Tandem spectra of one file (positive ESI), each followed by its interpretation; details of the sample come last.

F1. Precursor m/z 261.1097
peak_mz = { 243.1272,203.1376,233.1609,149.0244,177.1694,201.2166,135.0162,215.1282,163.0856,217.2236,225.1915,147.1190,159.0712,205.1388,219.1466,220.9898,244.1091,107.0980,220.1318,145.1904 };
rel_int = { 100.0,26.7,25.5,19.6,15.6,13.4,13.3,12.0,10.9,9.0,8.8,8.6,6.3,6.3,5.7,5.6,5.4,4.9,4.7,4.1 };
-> Best ion formula, uncertain: C13H18NaO4+. This scan alone may not settle the call. Retention 352 s.

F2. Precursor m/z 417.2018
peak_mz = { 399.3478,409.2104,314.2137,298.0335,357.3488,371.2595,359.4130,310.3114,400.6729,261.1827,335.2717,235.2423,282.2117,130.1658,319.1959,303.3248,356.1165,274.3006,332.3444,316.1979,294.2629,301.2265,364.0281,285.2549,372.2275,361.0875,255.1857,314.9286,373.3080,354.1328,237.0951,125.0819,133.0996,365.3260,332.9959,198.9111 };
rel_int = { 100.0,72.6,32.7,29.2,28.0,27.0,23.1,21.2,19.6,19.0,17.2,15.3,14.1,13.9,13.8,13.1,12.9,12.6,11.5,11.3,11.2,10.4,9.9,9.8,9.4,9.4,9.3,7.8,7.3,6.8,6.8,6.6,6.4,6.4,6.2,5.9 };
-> Best ion formula, uncertain: C22H29N2O6+. This ion alone may not settle the call. Much of the strong signal is not assigned to this ion. Retention 355 s.

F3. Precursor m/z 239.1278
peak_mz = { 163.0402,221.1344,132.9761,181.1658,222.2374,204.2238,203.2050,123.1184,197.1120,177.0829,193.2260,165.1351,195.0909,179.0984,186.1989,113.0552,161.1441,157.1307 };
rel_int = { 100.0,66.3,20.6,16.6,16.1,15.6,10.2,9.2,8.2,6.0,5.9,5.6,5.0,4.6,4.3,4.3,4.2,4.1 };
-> Best ion formula, uncertain: C13H19O4+. This scan alone may not settle the call. Much of the strong signal is not assigned to this ion. Retention 359 s.

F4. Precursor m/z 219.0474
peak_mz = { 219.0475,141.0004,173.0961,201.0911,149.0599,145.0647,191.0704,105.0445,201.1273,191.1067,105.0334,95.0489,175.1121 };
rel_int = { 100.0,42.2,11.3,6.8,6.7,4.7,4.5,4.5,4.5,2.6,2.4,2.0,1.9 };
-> [M+H]+ of C12H10O2S, probably Diphenylsulfone, O=S(=O)(c1ccccc1)c1ccccc1. Likely class: Benzene and substituted derivatives. (p = 0.89). Retention 361 s.
Ranked candidates for C12H10O2S [M+H]+: Diphenylsulfone, O=S(=O)(c1ccccc1)c1ccccc1: 89% | other: 11%
Peak assignments: 219.0475 C12H11O2S+ precursor | 149.0599 C9H9O2+ loss of C3H2S | 145.0647 C10H9O+ loss of C2H2OS | 141.0004 C6H5O2S+ loss of C6H6 | 105.0334 C7H5O+ | 95.0489 C6H7O+

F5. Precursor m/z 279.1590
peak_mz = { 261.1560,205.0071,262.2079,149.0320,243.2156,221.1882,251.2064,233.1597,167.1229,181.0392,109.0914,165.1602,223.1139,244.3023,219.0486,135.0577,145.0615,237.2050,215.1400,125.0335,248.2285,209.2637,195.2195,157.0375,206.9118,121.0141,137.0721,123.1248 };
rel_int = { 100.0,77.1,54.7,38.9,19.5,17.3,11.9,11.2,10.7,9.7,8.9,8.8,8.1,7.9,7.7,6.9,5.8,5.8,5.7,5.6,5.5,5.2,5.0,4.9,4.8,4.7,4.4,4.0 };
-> The ion is C16H23O4+. This scan alone may not settle the call. Much of the strong signal is not assigned to this ion. Retention 366 s.

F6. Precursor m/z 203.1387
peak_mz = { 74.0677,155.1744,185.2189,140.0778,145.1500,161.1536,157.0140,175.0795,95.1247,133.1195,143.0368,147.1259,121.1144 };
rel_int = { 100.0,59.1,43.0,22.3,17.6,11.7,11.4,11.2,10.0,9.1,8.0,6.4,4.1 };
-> Best ion formula, uncertain: C9H19N2O3+. This scan alone may not settle the call. Much of the strong signal is not assigned to this ion. Retention 367 s.

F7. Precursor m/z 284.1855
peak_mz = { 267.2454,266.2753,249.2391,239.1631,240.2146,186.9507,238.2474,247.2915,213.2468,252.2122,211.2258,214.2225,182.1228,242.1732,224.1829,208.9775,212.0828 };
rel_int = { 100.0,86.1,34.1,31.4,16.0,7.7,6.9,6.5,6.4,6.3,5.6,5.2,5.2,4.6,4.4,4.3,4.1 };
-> Best ion formula, uncertain: C15H26NO4+. Much of the strong signal is not assigned to this ion. Retention 368 s.

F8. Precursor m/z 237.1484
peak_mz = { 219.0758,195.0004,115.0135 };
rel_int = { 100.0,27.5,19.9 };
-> The ion is C14H21O3+. This scan alone may not settle the call. Much of the strong signal is not assigned to this ion. Retention 375 s.

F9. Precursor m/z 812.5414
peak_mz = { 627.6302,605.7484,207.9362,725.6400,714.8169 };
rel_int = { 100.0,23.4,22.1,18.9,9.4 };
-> Best ion formula, uncertain: C44H79NO10P+. This scan alone may not settle the call. Much of the strong signal is not assigned to this ion. Retention 376 s.

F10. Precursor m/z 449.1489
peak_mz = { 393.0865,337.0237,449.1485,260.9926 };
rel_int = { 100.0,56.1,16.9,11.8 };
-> Best ion formula, uncertain: C19H31O8P2+. This scan alone may not settle the call. (p = 0.71). Retention 381 s.
Ranked candidates for C19H30O8P2 [M+H]+: CC(C)(C)c1ccc(OP2(=O)OCC3(COP(=O)(O)OC3)CO2)c(C(C)(C)C)c1: 32% | other: 68%
Peak assignments: 449.1485 C19H31O8P2+ precursor | 393.0865 C15H23O8P2+ loss of C4H8 | 337.0237 C11H15O8P2+ | 260.9926 C5H11O8P2+

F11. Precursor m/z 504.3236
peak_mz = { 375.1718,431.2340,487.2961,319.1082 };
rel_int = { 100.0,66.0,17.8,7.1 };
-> Best ion formula, uncertain: C29H47NO4P+. (p = 0.59). Retention 383 s.
Ranked candidates for C29H43O4P [M+NH4]+: CC(C)(C)c1cc2c(c(C(C)(C)C)c1)OP(=O)(O)Oc1c(cc(C(C)(C)C)cc1C(C)(C)C)C2: 47% | other: 53%
Peak assignments: 487.2961 C29H44O4P+ loss of NH3 | 431.2340 C25H36O4P+ loss of C4H11N | 375.1718 C21H28O4P+ | 319.1082 C17H20O4P+

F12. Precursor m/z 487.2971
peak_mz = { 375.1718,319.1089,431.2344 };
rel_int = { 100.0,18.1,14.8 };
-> [M+H]+ of C29H43O4P; best candidate, uncertain: CC(C)(C)c1cc2c(c(C(C)(C)C)c1)OP(=O)(O)Oc1c(cc(C(C)(C)C)cc1C(C)(C)C)C2. Likely class: Organic phosphoric acids and derivatives. (p = 0.53). Retention 384 s.
Ranked candidates for C29H43O4P [M+H]+: CC(C)(C)c1cc2c(c(C(C)(C)C)c1)OP(=O)(O)Oc1c(cc(C(C)(C)C)cc1C(C)(C)C)C2: 53% | CC(C)(C)c1ccc2c(C(C)(C)C)c1Cc1c(C(C)(C)C)ccc(c1C(C)(C)C)OP(=O)(O)O2: 4% | COP1(=O)Oc2c(cc(C(C)(C)C)cc2C(C)(C)C)-c2cc(C(C)(C)C)cc(C(C)(C)C)c2O1: 4% | CC(C)(C)c1cc2c(c(C(C)(C)C)c1)Cc1c(cc(C(C)(C)C)cc1C(C)(C)C)OP(=O)(O)O2: 4% | other: 35%
Peak assignments: 431.2344 C25H36O4P+ loss of C4H8 | 375.1718 C21H28O4P+ | 319.1089 C17H20O4P+

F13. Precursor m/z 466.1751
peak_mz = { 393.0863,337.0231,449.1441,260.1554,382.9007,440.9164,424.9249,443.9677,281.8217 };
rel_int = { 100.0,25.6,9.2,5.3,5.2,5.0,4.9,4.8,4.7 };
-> Candidate ion formulas, none certain: C28H24N3O4+ (score 0.40, explains 55%). Retention 385 s.

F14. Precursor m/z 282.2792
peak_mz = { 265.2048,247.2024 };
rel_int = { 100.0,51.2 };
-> The ion is C18H36NO+. This scan alone may not settle the call. Much of the strong signal is not assigned to this ion. Retention 392 s.

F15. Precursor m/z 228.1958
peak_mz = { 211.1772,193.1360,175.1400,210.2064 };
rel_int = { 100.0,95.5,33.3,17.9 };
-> Best ion formula, uncertain: C13H26NO2+. This scan alone may not settle the call. Much of the strong signal is not assigned to this ion. Retention 393 s.

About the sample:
Species: Homo sapiens
Instrument: LTQ Orbitrap Velos
Sample metadata: method: lipidomics, positive mode; time: 3 hours; treatment: MERS-CoV expressing RFP infection; material: Calu-3 2B4 cells
Title: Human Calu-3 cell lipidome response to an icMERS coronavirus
